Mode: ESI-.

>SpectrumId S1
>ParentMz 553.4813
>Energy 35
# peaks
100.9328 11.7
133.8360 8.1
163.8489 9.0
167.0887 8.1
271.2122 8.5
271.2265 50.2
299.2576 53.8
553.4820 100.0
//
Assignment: Ion C34H65O5-, likely [M-H]- of C34H66O5; structure open. (p = 0.82). RT = 223 s.
Peak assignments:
- m/z 553.4820 C34H65O5- (precursor)
- m/z 299.2576 C18H35O3-
- m/z 271.2265 C16H31O3-
Ranked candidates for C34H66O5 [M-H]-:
- 0.43 11-(11-hydroxyhexadecanoyloxy)octadecanoic acid, CCCCCCCC(CCCCCCCCCC(=O)O)OC(=O)CCCCCCCCCC(O)CCCCC
- 0.57 something else

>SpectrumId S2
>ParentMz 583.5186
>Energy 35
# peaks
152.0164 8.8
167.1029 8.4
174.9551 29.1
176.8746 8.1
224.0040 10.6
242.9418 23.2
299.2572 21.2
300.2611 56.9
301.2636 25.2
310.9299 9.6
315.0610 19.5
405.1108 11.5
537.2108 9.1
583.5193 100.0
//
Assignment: Tentative composition C36H69O5-. The selected precursor is its M+2 isotope peak. The spectrum may be mixed. RT = 273 s

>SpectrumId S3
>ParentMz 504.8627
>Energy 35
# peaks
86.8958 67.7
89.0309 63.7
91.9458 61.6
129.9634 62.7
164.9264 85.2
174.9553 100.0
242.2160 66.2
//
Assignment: Reads as inorganic or metal-containing ion. (p = 0.65). RT = 306 s

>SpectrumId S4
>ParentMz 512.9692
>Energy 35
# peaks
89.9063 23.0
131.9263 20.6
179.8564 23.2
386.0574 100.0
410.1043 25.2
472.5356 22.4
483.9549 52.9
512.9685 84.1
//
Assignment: Reads as inorganic or metal-containing ion. (p = 0.65). RT = 279 s

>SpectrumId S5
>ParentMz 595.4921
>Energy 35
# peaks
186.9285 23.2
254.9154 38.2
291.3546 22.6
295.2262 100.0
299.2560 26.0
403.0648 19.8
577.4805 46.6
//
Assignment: Tentative composition C36H67O6-. This scan alone may not settle the call. (p = 0.80). RT = 239 s.
Peak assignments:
- m/z 577.4805 C36H65O5-
- m/z 299.2560 C18H35O3-
- m/z 295.2262 C18H31O3-

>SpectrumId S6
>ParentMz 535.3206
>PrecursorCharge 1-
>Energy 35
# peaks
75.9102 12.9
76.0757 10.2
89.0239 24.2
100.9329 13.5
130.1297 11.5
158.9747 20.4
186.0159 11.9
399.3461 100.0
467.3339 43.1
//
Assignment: Not annotated. RT = 200 s

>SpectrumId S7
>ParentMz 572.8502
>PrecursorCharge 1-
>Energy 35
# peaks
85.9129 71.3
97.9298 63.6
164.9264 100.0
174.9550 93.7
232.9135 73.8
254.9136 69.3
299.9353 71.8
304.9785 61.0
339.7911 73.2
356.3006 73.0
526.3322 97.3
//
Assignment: Reads as inorganic or metal-containing ion. (p = 0.65). RT = 266 s

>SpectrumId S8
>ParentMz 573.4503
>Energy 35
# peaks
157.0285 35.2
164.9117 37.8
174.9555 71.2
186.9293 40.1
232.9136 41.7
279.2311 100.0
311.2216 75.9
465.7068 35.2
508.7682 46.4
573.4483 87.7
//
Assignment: The ion is C36H61O5-. This scan alone may not settle the call. RT = 250 s

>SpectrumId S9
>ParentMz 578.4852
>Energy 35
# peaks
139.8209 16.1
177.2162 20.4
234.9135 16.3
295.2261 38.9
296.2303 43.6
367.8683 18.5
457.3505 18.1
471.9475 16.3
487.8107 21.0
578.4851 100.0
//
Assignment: Tentative composition C36H65O5-. The selected precursor is its M+1 isotope peak. RT = 249 s

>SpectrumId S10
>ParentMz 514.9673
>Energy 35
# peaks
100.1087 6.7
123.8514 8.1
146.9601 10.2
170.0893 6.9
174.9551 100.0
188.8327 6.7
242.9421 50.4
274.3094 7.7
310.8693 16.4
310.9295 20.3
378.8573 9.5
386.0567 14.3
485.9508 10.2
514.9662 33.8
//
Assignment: Reads as inorganic or metal-containing ion. (p = 0.80) The spectrum may be mixed. RT = 266 s

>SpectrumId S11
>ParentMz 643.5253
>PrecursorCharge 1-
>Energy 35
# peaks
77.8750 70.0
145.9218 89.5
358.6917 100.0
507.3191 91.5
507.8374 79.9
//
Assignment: Reads as inorganic or metal-containing ion. (p = 0.65). RT = 304 s

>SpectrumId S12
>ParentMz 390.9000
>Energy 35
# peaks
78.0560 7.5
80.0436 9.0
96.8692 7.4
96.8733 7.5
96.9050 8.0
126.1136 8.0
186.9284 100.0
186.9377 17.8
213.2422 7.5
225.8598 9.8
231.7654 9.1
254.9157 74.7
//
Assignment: Reads as inorganic or metal-containing ion. (p = 0.80) The spectrum may be mixed. RT = 308 s

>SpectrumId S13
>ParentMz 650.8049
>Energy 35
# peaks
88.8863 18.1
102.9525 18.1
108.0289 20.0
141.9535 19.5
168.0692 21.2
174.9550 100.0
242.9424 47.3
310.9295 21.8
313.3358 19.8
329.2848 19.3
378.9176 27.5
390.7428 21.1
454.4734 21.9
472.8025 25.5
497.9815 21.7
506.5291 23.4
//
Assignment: Reads as inorganic or metal-containing ion. (p = 0.65) The spectrum may be mixed. RT = 265 s

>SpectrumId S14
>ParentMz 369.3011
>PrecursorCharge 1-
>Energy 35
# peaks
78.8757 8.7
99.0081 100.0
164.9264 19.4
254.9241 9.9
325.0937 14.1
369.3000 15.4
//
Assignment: Ion C22H41O4-, likely [M-H]- of C22H42O4; structure open. (p = 0.88) The spectrum may be mixed. RT = 187 s.
Peak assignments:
- m/z 369.3000 C22H41O4- (precursor)
- m/z 99.0081 C4H3O3-
Ranked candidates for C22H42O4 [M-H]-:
- 0.39 4-octadecoxy-4-oxobutanoic acid, CCCCCCCCCCCCCCCCCCOC(=O)CCC(=O)O
- 0.16 4-(16-methylheptadecoxy)-4-oxobutanoic acid, CC(C)CCCCCCCCCCCCCCCOC(=O)CCC(=O)O
- 0.45 something else

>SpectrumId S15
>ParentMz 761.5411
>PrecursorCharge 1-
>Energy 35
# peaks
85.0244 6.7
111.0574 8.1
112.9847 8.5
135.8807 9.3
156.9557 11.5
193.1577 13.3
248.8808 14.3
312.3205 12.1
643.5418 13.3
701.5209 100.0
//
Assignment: Losses from the precursor: C2H4O2 to 701.5209. RT = 302 s

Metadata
Organism: Homo sapiens
Instrument: Obitrap ID-X Tribrid
Decomposition stage: Skeletonised
Method: HILIC, negative ESI, metabolomics
Time: 790 days post-mortem
Material: tibial bone
Clinical group: deceased body donor
Dataset: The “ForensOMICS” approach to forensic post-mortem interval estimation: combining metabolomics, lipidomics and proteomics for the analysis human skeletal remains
